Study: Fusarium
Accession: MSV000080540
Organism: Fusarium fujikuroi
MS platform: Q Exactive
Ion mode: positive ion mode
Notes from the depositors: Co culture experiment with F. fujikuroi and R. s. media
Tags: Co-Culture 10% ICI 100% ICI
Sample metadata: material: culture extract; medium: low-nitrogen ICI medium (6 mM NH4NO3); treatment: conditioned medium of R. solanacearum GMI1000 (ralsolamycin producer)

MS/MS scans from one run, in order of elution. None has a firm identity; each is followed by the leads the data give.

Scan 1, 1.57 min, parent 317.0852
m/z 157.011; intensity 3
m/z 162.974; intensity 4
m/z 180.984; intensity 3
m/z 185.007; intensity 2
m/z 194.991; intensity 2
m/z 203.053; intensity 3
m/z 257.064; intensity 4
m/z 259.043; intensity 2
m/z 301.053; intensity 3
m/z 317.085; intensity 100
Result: Formula: undetermined. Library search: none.

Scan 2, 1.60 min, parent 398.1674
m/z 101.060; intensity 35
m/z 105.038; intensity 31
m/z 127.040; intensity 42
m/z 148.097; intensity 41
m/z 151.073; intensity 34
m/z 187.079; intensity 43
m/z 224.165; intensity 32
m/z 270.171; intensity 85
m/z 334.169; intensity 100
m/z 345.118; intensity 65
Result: Fragments with one fitting formula: 148.097 C6H14NO3+, 127.040 C6H7O3+, 101.060 C5H9O2+. Ranked ion formulas (unconfirmed): C16H32NO6S2+ (score 0.29, explains 91%). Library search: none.

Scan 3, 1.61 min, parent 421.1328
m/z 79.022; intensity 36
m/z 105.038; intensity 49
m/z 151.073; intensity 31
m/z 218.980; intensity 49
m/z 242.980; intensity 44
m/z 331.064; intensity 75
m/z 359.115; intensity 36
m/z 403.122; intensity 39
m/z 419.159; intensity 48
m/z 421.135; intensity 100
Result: Formula: undetermined. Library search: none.

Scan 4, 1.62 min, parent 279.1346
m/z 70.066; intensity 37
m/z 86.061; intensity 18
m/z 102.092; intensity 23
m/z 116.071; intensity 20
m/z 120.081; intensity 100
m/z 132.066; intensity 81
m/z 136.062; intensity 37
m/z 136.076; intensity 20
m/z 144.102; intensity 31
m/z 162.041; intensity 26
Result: [M+H]+ of C14H18N2O4; a weak lead is NC(Cc1ccccc1)C(=O)N1CC(O)CC1C(=O)O or something close to it. Confidence 0.53.
Peak formulas, by exact mass: m/z 144.102 C7H14NO2+ (C7H5NO2 lost) | m/z 136.076 C8H10NO+ (C6H9NO3 lost) | m/z 132.066 C5H10NO3+ (C9H9NO lost) | m/z 120.081 C8H10N+ (C6H9NO4 lost) | m/z 116.071 C5H10NO2+ (C9H9NO2 lost) | m/z 102.092 C5H12NO+ (C9H7NO3 lost) | m/z 86.061 C4H8NO+ (C10H11NO3 lost) | m/z 70.066 C4H8N+
Candidates for C14H18N2O4 [M+H]+, with the chance of each: NC(Cc1ccccc1)C(=O)N1CC(O)CC1C(=O)O: 53% | NC(Cc1ccccc1)C(=O)OC1CCNC1C(=O)O: 5% | none of these: 42%

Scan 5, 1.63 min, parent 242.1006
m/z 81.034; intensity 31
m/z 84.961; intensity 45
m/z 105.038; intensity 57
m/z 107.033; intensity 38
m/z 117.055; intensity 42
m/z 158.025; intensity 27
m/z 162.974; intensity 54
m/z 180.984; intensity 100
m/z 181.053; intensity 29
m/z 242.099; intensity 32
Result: Fragments with one fitting formula: 117.055 C5H9O3+. Formula: undetermined. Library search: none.

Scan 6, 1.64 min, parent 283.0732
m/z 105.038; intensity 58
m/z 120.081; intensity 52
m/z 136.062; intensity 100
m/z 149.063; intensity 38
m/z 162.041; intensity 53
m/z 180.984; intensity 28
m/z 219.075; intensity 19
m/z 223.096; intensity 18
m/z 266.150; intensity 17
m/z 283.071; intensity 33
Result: Fragments with one fitting formula: 136.062 C5H6N5+, 120.081 C8H10N+. Possible markers: 136.062 (protonated adenine), 120.081 (phenylalanine immonium). Formula: undetermined. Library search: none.

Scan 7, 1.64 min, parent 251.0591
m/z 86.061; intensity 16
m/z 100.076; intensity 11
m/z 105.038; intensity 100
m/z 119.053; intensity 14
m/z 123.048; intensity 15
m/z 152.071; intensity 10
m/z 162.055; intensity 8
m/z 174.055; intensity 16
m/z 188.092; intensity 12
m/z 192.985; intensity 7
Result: Ranked ion formulas (unconfirmed): C10H11N4O2S+ (score 0.70, explains 73%). Top candidate: [M+H]+ of C10H10N4O2S. Under C10H11N4O2S+: assigned ions: 162.055 C9H8NO2+, 152.071 C8H10NO2+, 86.061 C4H8NO+. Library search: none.

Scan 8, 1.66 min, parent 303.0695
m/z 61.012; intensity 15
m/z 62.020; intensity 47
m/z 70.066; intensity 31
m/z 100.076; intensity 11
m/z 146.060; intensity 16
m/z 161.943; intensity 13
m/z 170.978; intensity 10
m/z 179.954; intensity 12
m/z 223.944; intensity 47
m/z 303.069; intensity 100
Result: Fragments with one fitting formula: 100.076 C5H10NO+. Formula: undetermined. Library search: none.

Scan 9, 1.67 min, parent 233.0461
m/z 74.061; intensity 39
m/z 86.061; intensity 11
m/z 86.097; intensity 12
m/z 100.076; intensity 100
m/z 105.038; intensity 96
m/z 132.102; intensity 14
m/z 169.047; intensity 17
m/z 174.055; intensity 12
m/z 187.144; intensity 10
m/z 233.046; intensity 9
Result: Fragments with one fitting formula: 100.076 C5H10NO+, 86.061 C4H8NO+. Formula: undetermined. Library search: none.

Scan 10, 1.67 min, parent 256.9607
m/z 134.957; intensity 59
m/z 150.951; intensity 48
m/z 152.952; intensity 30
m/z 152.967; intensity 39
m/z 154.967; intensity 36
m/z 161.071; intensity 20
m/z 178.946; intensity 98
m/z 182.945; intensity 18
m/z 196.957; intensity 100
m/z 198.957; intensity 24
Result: Reads as inorganic or metal-containing ion. Confidence 0.80.

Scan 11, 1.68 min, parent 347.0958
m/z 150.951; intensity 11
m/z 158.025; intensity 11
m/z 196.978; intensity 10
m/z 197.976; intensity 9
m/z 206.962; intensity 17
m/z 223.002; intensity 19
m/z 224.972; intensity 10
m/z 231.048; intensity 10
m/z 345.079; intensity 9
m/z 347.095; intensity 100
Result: Tentative composition C12H20NaO10+. This scan alone may not settle the call.

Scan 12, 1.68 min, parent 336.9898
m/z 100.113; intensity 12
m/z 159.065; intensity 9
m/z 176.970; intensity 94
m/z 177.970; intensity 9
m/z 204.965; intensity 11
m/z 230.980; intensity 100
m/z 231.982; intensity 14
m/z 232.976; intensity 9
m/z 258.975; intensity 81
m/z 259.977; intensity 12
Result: Reads as inorganic or metal-containing ion. Confidence 0.80.

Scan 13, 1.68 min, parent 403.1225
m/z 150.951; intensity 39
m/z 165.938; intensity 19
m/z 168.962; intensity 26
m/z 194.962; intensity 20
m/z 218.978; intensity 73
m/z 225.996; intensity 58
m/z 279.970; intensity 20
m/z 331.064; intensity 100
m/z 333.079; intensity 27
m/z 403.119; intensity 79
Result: Likely iron adduct ion: FeC15H29N3O4S+. Confidence 0.74.

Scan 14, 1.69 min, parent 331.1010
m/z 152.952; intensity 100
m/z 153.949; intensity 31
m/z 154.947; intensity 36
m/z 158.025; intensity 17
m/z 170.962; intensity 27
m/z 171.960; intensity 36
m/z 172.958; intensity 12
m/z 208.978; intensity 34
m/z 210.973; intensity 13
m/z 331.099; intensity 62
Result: Likely iron adduct ion: FeC12H25N3O2S+. Confidence 0.72.

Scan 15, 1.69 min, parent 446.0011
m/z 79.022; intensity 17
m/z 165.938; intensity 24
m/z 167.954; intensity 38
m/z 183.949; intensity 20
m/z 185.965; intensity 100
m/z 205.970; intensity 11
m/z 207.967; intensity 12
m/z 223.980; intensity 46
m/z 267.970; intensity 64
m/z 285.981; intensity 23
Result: Reads as inorganic or metal-containing ion. Confidence 0.80.
